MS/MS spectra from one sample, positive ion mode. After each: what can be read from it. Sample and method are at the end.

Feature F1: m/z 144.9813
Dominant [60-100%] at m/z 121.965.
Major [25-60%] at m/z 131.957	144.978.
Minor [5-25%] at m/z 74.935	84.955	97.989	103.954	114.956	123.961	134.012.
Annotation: Reads as inorganic or metal-containing ion. (p = 0.80). Retention time: 538 s.

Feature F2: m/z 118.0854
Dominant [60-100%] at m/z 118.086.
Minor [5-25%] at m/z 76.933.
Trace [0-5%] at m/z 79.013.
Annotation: The ion is C5H12NO2+. This scan alone may not settle the call. Retention time: 456 s.

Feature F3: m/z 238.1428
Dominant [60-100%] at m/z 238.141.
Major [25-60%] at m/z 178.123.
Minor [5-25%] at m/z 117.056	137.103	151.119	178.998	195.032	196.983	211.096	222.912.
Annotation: The ion is C13H20NO3+. This scan alone may not settle the call. Retention time: 280 s.

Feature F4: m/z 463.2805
Dominant [60-100%] at m/z 337.273 [C21H37O3+].
Major [25-60%] at m/z 338.277.
Minor [5-25%] at m/z 135.120	183.034	189.012	201.047	235.219	253.091	348.888	452.531.
Annotation: [M+H]+ of C23H43O7P; probably CCCCCC=CCC=CCCCCCCCC(=O)OCC(O)COP(=O)(O)OCC or a near isomer. (p = 0.71). Retention time: 479 s.
Chance of each structure for C23H43O7P [M+H]+: CCCCCC=CCC=CCCCCCCCC(=O)OCC(O)COP(=O)(O)OCC: 0.71; something else: 0.29

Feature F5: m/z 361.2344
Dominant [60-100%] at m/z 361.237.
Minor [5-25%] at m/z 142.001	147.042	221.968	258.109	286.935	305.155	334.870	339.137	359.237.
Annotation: Ion formula probably C20H34NaO4+. This scan alone may not settle the call. Retention time: 473 s.

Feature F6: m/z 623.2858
Dominant [60-100%] at m/z 623.286 [C36H39N4O6+ precursor].
Minor [5-25%] at m/z 393.196 [C27H25N2O+]	559.246	605.272 [C36H37N4O5+].
Trace [0-5%] at m/z 432.157	460.226 [C32H30NO2+]	462.197	489.227	531.243 [C31H35N2O6+]	550.256 [C35H36NO5+].
Annotation: Ion formula probably C36H39N4O6+. This scan alone may not settle the call. (p = 0.79). Retention time: 605 s.

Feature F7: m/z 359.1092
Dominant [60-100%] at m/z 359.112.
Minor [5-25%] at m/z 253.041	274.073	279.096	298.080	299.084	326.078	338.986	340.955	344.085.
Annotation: Ion formula probably C17H20NaO7+. Retention time: 241 s.

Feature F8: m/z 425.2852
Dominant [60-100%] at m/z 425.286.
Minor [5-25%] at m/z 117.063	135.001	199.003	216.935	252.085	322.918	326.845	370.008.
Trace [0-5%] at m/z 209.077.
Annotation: Ion formula probably C22H42NaO6+. Another ion of the same compound would help confirm this. Retention time: 588 s.

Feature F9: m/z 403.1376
Dominant [60-100%] at m/z 403.138 [C21H23O8+ precursor].
Major [25-60%] at m/z 373.090 [C19H17O8+].
Minor [5-25%] at m/z 374.096	388.117.
Trace [0-5%] at m/z 211.024 [C9H7O6+]	329.065 [C17H13O7+]	330.066	346.099	355.075	358.075.
Annotation: C21H23O8+; most likely C21H22O8 as [M+H]+. No structure assigned. Class: Flavonoids. (p = 0.90). Retention time: 314 s.
Chance of each structure for C21H22O8 [M+H]+: Hexamethylquercetagetin, COc1ccc(-c2oc3cc(OC)c(OC)c(OC)c3c(=O)c2OC)cc1OC: 0.20; Nobiletin, COc1ccc(-c2cc(=O)c3c(OC)c(OC)c(OC)c(OC)c3o2)cc1OC: 0.11; COc1ccc(OC)c(-c2cc(=O)c3c(OC)c(OC)c(OC)c(OC)c3o2)c1: 0.04; something else: 0.65

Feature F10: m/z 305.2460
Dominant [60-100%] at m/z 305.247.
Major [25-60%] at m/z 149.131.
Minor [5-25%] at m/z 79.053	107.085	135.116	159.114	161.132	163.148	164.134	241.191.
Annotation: The ion is C20H33O2+. Retention time: 526 s.

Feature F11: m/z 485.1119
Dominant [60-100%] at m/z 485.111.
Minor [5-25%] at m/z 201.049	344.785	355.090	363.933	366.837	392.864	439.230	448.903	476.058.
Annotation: Ion formula probably C23H21F3N2NaO3S+. Another ion of the same compound would help confirm this. Retention time: 555 s.

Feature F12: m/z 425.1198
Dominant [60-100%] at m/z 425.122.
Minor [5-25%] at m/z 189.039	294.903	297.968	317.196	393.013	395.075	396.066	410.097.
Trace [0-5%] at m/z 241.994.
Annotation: C21H22NaO8+; most likely C21H22O8 as [M+Na]+. No structure assigned. Retention time: 316 s.

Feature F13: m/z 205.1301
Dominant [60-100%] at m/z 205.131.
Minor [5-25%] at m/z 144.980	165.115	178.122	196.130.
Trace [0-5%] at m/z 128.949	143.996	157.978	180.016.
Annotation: The ion is C10H18N2NaO+. This scan alone may not settle the call. Retention time: 176 s.

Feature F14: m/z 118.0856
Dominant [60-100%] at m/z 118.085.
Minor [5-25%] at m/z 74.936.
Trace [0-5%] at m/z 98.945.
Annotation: The ion is C5H12NO2+. This scan alone may not settle the call. Retention time: 416 s.

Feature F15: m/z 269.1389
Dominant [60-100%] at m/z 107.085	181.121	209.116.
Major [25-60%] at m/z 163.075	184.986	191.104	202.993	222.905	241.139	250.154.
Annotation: Ion formula probably C14H21O5+. Much of the strong signal is not assigned to this ion. Retention time: 349 s.

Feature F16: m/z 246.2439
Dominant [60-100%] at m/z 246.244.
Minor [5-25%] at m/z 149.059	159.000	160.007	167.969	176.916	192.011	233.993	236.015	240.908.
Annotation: Ion formula probably C14H32NO2+. This scan alone may not settle the call. Retention time: 253 s.

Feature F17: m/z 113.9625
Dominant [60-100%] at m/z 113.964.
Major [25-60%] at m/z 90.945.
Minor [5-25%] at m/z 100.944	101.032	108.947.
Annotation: Likely iron adduct ion: FeC2H4NO+. This scan alone may not settle the call. (p = 0.93). Retention time: 197 s.

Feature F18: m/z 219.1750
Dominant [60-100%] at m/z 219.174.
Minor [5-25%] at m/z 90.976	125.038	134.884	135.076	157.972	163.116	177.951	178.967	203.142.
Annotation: Ion formula probably C15H23O+. This scan alone may not settle the call. Retention time: 455 s.

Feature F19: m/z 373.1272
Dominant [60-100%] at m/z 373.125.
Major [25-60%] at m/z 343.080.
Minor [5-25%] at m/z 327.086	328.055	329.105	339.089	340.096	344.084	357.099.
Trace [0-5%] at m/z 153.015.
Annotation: C20H21O7+; most likely C20H20O7 as [M+H]+. No structure assigned. Retention time: 290 s.

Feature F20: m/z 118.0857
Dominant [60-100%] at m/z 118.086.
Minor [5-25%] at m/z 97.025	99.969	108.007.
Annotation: Ion formula probably C5H12NO2+. Retention time: 379 s.

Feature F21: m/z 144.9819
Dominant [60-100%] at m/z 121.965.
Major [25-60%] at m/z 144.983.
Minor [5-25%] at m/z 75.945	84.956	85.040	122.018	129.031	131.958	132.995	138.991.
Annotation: Ion formula probably C5H2N2NaS+. This scan alone may not settle the call. Much of the strong signal is not assigned to this ion. Retention time: 485 s.

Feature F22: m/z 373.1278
Dominant [60-100%] at m/z 373.129 [C20H21O7+ precursor].
Major [25-60%] at m/z 343.079 [C18H15O7+].
Minor [5-25%] at m/z 165.020	183.026	211.022 [C9H7O6+]	344.084	358.103.
Trace [0-5%] at m/z 300.055	343.032	345.080.
Annotation: [M+H]+ of C20H20O7; best candidate, uncertain: Tangeritin, COc1ccc(-c2cc(=O)c3c(OC)c(OC)c(OC)c(OC)c3o2)cc1. Class: Flavonoids. (p = 0.56). Retention time: 342 s.
Chance of each structure for C20H20O7 [M+H]+: Tangeritin, COc1ccc(-c2cc(=O)c3c(OC)c(OC)c(OC)c(OC)c3o2)cc1: 0.56; something else: 0.44

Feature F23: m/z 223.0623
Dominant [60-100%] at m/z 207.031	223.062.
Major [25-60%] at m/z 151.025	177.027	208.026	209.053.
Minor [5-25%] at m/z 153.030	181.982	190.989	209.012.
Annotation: Reads as siloxane background ion. This scan alone may not settle the call. (p = 0.93). Retention time: 287 s.

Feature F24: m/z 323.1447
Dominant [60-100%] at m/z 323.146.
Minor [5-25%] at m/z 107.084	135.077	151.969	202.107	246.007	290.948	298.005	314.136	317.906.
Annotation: The ion is C15H24NaO6+. Another ion of the same compound would help confirm this. Retention time: 340 s.

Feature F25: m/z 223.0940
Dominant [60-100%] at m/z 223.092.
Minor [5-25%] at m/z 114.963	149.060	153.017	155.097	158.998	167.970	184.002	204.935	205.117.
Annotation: The ion is C10H16NaO4+. Another ion of the same compound would help confirm this. Retention time: 278 s.

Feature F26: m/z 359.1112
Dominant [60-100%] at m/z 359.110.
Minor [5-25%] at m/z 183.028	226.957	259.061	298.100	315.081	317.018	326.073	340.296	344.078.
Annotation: The ion is C19H19O7+. This scan alone may not settle the call. Retention time: 339 s.

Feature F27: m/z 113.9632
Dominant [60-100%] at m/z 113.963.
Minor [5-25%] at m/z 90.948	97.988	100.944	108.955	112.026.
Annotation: Reads as inorganic or metal-containing ion. This scan alone may not settle the call. (p = 0.75). Retention time: 301 s.

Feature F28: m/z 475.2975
Dominant [60-100%] at m/z 363.173 [C20H28O4P+].
Major [25-60%] at m/z 307.109 [C16H20O4P+]	419.240.
Minor [5-25%] at m/z 251.046	312.765	364.178	415.232	420.239	423.079	461.010.
Annotation: [M+H]+ of C28H43O4P; best candidate, uncertain: bis(2,4-ditert-butylphenyl) hydrogen phosphate, CC(C)(C)c1ccc(OP(=O)(O)Oc2ccc(C(C)(C)C)cc2C(C)(C)C)c(C(C)(C)C)c1. This scan alone may not settle the call. (p = 0.53). Retention time: 563 s.
Chance of each structure for C28H43O4P [M+H]+: bis(2,4-ditert-butylphenyl) hydrogen phosphate, CC(C)(C)c1ccc(OP(=O)(O)Oc2ccc(C(C)(C)C)cc2C(C)(C)C)c(C(C)(C)C)c1: 0.53; bis(3,5-ditert-butylphenyl) hydrogen phosphate, CC(C)(C)c1cc(OP(=O)(O)Oc2cc(C(C)(C)C)cc(C(C)(C)C)c2)cc(C(C)(C)C)c1: 0.03; something else: 0.44

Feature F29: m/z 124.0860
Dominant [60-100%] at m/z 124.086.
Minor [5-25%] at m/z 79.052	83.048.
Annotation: Ion formula probably C6H10N3+. This scan alone may not settle the call. Retention time: 581 s.

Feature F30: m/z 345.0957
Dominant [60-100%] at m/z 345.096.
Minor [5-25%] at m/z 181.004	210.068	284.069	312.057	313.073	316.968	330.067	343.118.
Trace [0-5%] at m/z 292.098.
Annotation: The ion is C18H17O7+. Retention time: 294 s.

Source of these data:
Organism or sample type: Citrus sinensis
MS platform: maXis 4G
Sample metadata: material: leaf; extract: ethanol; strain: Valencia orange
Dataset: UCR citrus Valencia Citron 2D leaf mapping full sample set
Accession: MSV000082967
